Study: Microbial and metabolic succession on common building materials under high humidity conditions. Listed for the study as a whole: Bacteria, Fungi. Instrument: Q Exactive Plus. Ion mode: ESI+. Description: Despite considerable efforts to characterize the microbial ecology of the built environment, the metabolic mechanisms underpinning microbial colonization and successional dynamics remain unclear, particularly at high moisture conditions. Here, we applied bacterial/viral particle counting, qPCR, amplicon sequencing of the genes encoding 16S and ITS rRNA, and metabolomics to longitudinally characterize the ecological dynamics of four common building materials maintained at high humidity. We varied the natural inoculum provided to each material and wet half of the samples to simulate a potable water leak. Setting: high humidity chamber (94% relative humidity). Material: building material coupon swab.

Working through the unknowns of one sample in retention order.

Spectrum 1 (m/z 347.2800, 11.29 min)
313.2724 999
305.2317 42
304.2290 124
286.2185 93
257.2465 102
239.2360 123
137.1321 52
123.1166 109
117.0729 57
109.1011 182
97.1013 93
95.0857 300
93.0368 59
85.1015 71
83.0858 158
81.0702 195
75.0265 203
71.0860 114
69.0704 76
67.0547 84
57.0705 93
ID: Small ions: 123.1166 C9H15+, 109.1011 C8H13+, 97.1013 C7H13+, 95.0857 C7H11+, 83.0858 C6H11+, 81.0702 C6H9+, 71.0860 C5H11+, 57.0705 C4H9+. Ranked ion formulas (unconfirmed): C19H39O5+ 0.40. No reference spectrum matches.

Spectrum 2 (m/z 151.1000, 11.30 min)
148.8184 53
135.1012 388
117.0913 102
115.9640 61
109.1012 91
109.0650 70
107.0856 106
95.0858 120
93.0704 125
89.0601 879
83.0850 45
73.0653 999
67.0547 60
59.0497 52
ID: Small ions: 109.1012 C8H13+, 107.0856 C8H11+, 95.0858 C7H11+, 93.0704 C7H9+. Formula: undetermined. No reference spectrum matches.

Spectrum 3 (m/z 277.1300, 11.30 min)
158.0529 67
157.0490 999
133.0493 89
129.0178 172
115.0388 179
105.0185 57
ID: Small ions: 115.0388 C5H7O3+, 105.0185 C3H5O4+. Formula: undetermined. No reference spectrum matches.

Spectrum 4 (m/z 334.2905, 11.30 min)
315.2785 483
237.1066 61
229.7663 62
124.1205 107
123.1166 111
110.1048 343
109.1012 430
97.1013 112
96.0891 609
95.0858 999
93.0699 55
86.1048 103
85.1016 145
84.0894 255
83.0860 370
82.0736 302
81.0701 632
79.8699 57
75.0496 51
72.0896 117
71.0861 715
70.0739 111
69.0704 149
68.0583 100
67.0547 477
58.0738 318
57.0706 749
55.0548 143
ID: Small ions: 109.1012 C8H13+, 95.0858 C7H11+, 83.0860 C6H11+, 81.0701 C6H9+, 71.0861 C5H11+, 69.0704 C5H9+, 67.0547 C5H7+, 57.0706 C4H9+. Formula: undetermined. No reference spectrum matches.

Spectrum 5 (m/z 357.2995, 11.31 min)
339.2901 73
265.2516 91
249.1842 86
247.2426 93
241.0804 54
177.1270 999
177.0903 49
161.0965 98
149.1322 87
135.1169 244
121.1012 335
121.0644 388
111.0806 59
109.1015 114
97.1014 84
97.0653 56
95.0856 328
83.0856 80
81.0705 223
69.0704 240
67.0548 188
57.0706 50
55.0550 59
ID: Fragment formulas: 177.1270 C12H17O+, 121.1012 C9H13+, 121.0644 C8H9O+. Likely the lipid MG 18:1 (C21H40O4, [M+H]+). (p = 0.77)

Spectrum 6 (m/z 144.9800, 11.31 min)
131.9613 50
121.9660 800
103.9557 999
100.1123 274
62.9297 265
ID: Reads as inorganic or metal-containing ion. A better scan would help confirm this. (p = 0.63)

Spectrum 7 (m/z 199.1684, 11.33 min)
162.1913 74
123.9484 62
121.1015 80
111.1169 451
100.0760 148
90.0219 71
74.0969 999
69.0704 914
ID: C12H23O2+; most likely C12H22O2 as [M+H]+. No structure assigned. (p = 0.95)

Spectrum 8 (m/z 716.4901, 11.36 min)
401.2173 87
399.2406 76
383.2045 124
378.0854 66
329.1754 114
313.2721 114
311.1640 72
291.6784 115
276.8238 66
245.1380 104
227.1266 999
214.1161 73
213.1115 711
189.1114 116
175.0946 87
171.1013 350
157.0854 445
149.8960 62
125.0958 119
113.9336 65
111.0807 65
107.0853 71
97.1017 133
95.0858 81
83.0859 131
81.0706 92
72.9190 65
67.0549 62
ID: C38H70NO11+; most likely C38H66O11 as [M+NH4]+. No structure assigned. (p = 0.83)
